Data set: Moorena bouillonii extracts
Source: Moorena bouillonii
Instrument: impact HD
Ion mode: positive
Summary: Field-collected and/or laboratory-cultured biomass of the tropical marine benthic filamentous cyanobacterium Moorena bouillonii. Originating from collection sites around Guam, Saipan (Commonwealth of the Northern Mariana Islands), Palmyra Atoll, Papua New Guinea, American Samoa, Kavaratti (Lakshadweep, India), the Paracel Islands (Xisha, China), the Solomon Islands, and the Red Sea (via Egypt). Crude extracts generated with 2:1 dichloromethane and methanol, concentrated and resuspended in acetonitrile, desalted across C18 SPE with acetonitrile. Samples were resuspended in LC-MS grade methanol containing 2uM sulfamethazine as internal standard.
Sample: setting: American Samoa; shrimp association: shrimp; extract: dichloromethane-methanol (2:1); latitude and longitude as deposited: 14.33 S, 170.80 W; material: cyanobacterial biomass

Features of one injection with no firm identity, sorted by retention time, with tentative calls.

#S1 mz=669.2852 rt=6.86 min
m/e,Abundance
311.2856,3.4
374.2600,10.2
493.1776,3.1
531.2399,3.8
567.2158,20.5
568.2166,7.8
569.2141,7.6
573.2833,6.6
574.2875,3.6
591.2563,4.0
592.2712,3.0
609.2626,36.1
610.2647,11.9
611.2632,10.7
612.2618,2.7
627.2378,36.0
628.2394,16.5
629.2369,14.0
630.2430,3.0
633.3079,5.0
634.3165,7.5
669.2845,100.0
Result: Precursor loses HCl to 633.3079, C3H6 to 627.2378, C2H4O2 to 609.2626.

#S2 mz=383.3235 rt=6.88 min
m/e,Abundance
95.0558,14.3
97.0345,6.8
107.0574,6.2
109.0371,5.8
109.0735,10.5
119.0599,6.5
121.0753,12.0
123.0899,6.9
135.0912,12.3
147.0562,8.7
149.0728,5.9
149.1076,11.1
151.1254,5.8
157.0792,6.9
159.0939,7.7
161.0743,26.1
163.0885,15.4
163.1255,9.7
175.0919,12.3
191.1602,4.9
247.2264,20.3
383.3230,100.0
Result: Fragments with one fitting formula: 149.1076 C9H13N2+, 135.0912 C8H11N2+, 119.0599 C7H7N2+.

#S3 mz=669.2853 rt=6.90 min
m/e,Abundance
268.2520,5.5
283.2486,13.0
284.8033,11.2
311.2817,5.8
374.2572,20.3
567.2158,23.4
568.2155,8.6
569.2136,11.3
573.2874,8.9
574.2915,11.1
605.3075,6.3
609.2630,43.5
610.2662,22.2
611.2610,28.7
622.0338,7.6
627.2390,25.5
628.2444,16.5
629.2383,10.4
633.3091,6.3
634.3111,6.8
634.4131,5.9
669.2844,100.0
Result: Precursor loses HCl to 633.3091, C3H6 to 627.2390, C2H4O2 to 609.2630.

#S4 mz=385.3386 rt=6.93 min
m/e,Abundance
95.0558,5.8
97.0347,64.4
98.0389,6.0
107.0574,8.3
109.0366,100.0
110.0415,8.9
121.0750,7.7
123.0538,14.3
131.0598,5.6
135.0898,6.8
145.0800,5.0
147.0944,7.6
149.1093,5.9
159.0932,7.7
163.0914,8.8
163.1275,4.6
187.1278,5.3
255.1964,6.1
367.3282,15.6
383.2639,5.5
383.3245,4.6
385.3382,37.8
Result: Precursor loses H2O to 367.3282. Fragments with one fitting formula: 131.0598 C8H7N2+.

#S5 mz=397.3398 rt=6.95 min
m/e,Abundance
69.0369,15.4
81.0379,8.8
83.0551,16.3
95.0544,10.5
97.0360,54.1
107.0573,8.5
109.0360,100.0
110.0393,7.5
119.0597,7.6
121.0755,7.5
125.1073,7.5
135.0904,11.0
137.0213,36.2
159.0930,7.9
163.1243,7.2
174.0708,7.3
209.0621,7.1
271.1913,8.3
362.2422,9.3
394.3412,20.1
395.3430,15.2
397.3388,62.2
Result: Fragments with one fitting formula: 125.1073 C7H13N2+, 121.0755 C7H9N2+.

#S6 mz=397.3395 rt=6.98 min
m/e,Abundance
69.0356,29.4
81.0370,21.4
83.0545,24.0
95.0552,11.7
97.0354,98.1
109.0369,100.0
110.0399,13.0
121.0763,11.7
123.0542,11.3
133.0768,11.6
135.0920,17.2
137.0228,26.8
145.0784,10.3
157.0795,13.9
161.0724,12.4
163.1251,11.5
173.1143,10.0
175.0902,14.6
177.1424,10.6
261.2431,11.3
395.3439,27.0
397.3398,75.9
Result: Fragments with one fitting formula: 135.0920 C8H11N2+, 121.0763 C7H9N2+.

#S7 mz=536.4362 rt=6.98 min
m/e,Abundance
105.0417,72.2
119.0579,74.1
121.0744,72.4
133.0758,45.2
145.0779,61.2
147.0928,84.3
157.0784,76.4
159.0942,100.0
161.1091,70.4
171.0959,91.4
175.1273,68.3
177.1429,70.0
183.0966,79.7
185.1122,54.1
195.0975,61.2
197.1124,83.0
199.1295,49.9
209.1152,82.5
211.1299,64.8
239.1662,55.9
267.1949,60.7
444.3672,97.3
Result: Fragments with one fitting formula: 133.0758 C8H9N2+.

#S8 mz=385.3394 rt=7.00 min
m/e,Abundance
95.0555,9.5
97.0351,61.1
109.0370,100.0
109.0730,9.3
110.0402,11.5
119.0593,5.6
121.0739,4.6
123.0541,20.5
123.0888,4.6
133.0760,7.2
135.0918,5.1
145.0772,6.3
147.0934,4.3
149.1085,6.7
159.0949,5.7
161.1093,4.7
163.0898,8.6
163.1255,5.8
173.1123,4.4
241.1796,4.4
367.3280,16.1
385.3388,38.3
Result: Precursor loses H2O to 367.3280. Fragments with one fitting formula: 135.0918 C8H11N2+, 133.0760 C8H9N2+.

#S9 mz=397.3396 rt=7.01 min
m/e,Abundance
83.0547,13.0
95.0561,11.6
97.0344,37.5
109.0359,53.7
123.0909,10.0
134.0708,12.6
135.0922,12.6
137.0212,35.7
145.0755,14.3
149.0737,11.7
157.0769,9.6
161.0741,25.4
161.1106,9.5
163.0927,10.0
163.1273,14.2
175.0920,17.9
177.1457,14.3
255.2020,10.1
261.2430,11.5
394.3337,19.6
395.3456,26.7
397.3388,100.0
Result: Fragments with one fitting formula: 145.0755 C9H9N2+, 135.0922 C8H11N2+, 134.0708 C7H8N3+.

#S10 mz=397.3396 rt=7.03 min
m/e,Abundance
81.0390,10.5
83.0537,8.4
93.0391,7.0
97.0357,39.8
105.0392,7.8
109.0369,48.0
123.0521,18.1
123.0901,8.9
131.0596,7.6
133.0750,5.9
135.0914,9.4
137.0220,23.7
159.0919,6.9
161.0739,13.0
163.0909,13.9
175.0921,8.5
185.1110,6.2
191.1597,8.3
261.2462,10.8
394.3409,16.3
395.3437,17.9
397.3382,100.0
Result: Fragments with one fitting formula: 159.0919 C10H11N2+, 135.0914 C8H11N2+.

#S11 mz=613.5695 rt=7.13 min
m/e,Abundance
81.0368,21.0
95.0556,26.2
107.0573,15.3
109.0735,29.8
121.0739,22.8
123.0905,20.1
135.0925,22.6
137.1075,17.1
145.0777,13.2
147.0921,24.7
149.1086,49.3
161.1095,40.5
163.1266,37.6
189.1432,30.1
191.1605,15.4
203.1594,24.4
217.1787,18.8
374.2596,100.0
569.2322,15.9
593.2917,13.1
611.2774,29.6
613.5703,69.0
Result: Fragments with one fitting formula: 147.0921 C9H11N2+, 137.1075 C8H13N2+.

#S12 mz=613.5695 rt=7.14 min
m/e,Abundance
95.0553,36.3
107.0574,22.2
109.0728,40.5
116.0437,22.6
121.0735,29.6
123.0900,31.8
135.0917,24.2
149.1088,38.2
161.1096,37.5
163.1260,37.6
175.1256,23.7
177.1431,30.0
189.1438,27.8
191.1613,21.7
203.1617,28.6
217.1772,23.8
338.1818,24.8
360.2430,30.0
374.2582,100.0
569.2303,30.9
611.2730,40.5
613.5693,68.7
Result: Fragments with one fitting formula: 135.0917 C8H11N2+.

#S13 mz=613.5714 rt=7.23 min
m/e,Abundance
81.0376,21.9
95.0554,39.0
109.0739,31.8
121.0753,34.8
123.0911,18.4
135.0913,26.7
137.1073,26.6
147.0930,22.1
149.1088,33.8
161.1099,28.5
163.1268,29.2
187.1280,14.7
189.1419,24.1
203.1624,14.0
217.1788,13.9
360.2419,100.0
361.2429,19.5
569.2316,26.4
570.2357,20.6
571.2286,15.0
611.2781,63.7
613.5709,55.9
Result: Fragments with one fitting formula: 137.1073 C8H13N2+, 135.0913 C8H11N2+, 123.0911 C7H11N2+.

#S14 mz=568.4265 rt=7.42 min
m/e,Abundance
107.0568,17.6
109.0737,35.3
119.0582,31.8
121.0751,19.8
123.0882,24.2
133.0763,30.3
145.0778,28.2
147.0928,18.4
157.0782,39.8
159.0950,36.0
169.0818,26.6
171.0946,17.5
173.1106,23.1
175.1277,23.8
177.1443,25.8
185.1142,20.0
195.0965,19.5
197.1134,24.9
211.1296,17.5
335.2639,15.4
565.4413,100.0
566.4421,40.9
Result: Fragments with one fitting formula: 133.0763 C8H9N2+.

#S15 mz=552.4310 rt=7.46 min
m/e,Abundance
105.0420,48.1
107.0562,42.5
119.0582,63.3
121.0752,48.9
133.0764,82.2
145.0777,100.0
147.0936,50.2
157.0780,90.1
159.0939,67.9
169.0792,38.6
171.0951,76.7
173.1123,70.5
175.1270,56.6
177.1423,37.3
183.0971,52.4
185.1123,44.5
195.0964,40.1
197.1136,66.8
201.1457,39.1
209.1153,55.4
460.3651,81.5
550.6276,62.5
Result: Fragments with one fitting formula: 133.0764 C8H9N2+.
